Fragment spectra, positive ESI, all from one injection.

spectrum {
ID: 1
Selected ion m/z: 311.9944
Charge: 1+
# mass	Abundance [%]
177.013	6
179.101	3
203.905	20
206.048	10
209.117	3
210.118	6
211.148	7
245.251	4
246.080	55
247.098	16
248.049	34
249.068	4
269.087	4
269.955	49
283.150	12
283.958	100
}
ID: Reads as inorganic or metal-containing ion. This scan alone may not settle the call. Confidence 0.78. Retention 125 s. Energy setting: 35.

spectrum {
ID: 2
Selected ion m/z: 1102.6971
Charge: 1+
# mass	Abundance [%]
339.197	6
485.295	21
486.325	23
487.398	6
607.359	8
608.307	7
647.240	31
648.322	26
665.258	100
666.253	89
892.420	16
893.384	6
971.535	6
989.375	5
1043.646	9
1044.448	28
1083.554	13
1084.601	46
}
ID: Tentatively Aureobasidin A, CCC(C)C1NC(=O)C2CCCN2C(=O)C(Cc2ccccc2)N(C)C(=O)C(Cc2ccccc2)NC(=O)C(C(C)C)N(C)C(=O)C(C(C)CC)OC(=O)C(C(C)(C)O)N(C)C(=O)C(CC(C)C)NC(=O)C(C(C)C)N(C)C1=O or a related isomer (C60H92N8O11, [M+H]+). What was isolated is the M+1 isotope of that ion. Confidence 0.52. Retention 125 s. Energy setting: 35.

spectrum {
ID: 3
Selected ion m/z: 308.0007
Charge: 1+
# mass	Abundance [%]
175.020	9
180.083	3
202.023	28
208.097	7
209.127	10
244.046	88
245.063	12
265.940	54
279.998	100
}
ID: Reads as inorganic or metal-containing ion. This scan alone may not settle the call. Confidence 0.78. Retention 126 s. Energy setting: 35.

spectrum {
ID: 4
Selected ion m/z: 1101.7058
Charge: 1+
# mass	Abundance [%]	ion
339.250	5
485.254	15
486.263	8
504.281	3
607.369	9
647.201	23	C32H31N4O11+
665.268	100
891.616	11
892.480	6	C46H66N7O11+
970.617	4
1043.411	23
1083.560	31
}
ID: Tentatively Aureobasidin A, CCC(C)C1NC(=O)C2CCCN2C(=O)C(Cc2ccccc2)N(C)C(=O)C(Cc2ccccc2)NC(=O)C(C(C)C)N(C)C(=O)C(C(C)CC)OC(=O)C(C(C)(C)O)N(C)C(=O)C(CC(C)C)NC(=O)C(C(C)C)N(C)C1=O or a related isomer (C60H92N8O11, [M+H]+). This scan alone may not settle the call. Confidence 0.52. Retention 127 s. Energy setting: 35.
Possible structures for C60H92N8O11 [M+H]+ (probability): Aureobasidin A, CCC(C)C1NC(=O)C2CCCN2C(=O)C(Cc2ccccc2)N(C)C(=O)C(Cc2ccccc2)NC(=O)C(C(C)C)N(C)C(=O)C(C(C)CC)OC(=O)C(C(C)(C)O)N(C)C(=O)C(CC(C)C)NC(=O)C(C(C)C)N(C)C1=O: 52% | CCC(C)C1OC(=O)C(C(C)(C)O)N(C)C(=O)C(CC(C)C)NC(=O)C(C(C)C)N(C)C(=O)C(CC(C)C)NC(=O)C2CCCN2C(=O)C(Cc2ccccc2)N(C)C(=O)C(Cc2ccccc2)NC(=O)C(C(C)C)N(C)C1=O: 8% | CCC(C)C1NC(=O)C2CCCN2C(=O)C(Cc2ccccc2)N(C)C(=O)C(Cc2ccccc2)NC(=O)C(C(C)C)N(C)C(=O)C(C(C)CC)OC(=O)C(C(O)CC)N(C)C(=O)C(CC(C)C)NC(=O)C(C(C)C)N(C)C1=O: 3% | something else: 37%

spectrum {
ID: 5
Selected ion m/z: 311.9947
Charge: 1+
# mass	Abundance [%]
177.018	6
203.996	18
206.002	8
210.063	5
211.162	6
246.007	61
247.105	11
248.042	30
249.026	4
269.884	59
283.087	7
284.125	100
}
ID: Reads as inorganic or metal-containing ion. This scan alone may not settle the call. Confidence 0.78. Retention 127 s. Energy setting: 35.

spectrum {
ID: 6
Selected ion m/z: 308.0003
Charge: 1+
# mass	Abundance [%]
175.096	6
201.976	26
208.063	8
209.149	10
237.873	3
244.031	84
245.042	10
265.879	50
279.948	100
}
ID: Reads as inorganic or metal-containing ion. This scan alone may not settle the call. Confidence 0.78. Retention 128 s. Energy setting: 35.

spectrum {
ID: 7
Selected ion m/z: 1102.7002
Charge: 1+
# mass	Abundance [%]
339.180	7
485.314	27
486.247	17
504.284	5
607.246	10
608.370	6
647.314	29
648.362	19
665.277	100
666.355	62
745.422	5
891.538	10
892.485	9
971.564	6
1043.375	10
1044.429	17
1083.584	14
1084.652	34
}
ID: Tentatively Aureobasidin A, CCC(C)C1NC(=O)C2CCCN2C(=O)C(Cc2ccccc2)N(C)C(=O)C(Cc2ccccc2)NC(=O)C(C(C)C)N(C)C(=O)C(C(C)CC)OC(=O)C(C(C)(C)O)N(C)C(=O)C(CC(C)C)NC(=O)C(C(C)C)N(C)C1=O or a related isomer (C60H92N8O11, [M+H]+). What was isolated is the M+1 isotope of that ion. Confidence 0.52. Retention 128 s. Energy setting: 35.

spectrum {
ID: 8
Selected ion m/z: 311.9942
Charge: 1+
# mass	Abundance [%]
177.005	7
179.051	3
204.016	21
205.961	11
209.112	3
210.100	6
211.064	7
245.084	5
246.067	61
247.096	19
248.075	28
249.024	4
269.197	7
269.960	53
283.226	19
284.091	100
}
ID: Reads as inorganic or metal-containing ion. This scan alone may not settle the call. Confidence 0.78. Retention 129 s. Energy setting: 35.

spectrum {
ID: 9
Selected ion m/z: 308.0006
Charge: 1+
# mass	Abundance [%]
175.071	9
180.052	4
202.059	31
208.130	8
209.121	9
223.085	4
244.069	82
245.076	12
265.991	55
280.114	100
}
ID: Reads as inorganic or metal-containing ion. This scan alone may not settle the call. Confidence 0.78. Retention 129 s. Energy setting: 35.

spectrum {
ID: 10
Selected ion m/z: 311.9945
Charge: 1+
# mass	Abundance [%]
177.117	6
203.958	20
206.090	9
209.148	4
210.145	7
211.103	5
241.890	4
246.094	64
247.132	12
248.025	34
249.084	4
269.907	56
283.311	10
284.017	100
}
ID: Reads as inorganic or metal-containing ion. This scan alone may not settle the call. Confidence 0.78. Retention 130 s. Energy setting: 35.

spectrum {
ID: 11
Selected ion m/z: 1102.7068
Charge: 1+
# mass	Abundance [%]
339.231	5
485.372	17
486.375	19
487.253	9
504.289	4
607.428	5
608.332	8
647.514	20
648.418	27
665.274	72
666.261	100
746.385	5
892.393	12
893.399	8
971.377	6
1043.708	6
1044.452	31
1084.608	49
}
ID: Tentatively Aureobasidin A, CCC(C)C1NC(=O)C2CCCN2C(=O)C(Cc2ccccc2)N(C)C(=O)C(Cc2ccccc2)NC(=O)C(C(C)C)N(C)C(=O)C(C(C)CC)OC(=O)C(C(C)(C)O)N(C)C(=O)C(CC(C)C)NC(=O)C(C(C)C)N(C)C1=O or a related isomer (C60H92N8O11, [M+H]+). What was isolated is the M+1 isotope of that ion. Confidence 0.52. Retention 130 s. Energy setting: 35.

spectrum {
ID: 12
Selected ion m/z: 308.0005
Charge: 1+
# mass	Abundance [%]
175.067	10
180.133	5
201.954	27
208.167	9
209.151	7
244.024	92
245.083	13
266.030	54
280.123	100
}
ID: Reads as inorganic or metal-containing ion. This scan alone may not settle the call. Confidence 0.78. Retention 131 s. Energy setting: 35.

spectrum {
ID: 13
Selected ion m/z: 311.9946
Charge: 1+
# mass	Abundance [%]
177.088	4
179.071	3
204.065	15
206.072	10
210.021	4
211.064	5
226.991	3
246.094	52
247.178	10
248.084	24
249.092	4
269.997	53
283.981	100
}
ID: Reads as inorganic or metal-containing ion. This scan alone may not settle the call. Confidence 0.78. Retention 132 s. Energy setting: 35.

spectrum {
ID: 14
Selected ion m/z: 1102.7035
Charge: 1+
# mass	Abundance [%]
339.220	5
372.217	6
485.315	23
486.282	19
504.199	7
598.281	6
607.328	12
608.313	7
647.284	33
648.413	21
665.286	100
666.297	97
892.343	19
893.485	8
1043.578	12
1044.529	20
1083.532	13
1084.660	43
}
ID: Tentatively Aureobasidin A, CCC(C)C1NC(=O)C2CCCN2C(=O)C(Cc2ccccc2)N(C)C(=O)C(Cc2ccccc2)NC(=O)C(C(C)C)N(C)C(=O)C(C(C)CC)OC(=O)C(C(C)(C)O)N(C)C(=O)C(CC(C)C)NC(=O)C(C(C)C)N(C)C1=O or a related isomer (C60H92N8O11, [M+H]+). What was isolated is the M+1 isotope of that ion. Confidence 0.52. Retention 132 s. Energy setting: 35.

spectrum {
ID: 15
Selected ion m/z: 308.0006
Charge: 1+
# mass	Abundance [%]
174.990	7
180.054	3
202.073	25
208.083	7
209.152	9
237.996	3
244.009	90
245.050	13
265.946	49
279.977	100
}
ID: Reads as inorganic or metal-containing ion. Confidence 0.80. Retention 133 s. Energy setting: 35.

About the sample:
Source given for the study: Brassica oleracea var. capitata
MS platform: LTQ-FT (Thermo Fisher Scientific)
Run details: organism: Brassica oleracea var. capitata; cultivar: K7-705; tissue: leaf
Title: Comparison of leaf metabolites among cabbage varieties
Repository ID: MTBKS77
